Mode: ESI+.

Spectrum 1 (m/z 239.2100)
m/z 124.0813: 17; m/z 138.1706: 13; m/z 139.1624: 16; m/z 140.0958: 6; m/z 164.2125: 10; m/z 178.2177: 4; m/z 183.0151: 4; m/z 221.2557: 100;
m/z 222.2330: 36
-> Composition C14H27N2O+; not identified further. This scan alone may not settle the call. Some main peaks are unassigned, so the spectrum may be mixed. Eluted at 66.9 min.

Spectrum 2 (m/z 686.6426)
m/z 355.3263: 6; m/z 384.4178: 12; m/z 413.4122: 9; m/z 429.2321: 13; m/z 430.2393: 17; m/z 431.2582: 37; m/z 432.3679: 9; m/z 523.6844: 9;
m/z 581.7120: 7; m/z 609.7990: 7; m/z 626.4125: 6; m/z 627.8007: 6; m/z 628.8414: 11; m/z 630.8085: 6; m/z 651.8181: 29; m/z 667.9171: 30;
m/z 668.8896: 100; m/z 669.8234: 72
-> Likely inorganic or metal-containing ion. Confidence 0.65. Eluted at 67.0 min.

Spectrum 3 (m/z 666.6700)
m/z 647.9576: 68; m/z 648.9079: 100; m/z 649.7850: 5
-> Likely inorganic or metal-containing ion. Confidence 0.65. Eluted at 65.8 min.

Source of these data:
Organism: Homo sapiens
Acquired on: LTQ Orbitrap Velos
Sample: method: lipidomics LC-MS/MS positive mode, HSS T3 column, LTQ Orbitrap Velos; material: primary human airway epithelial cells; time: 36 h; treatment: icMERS-CoV infection
Project: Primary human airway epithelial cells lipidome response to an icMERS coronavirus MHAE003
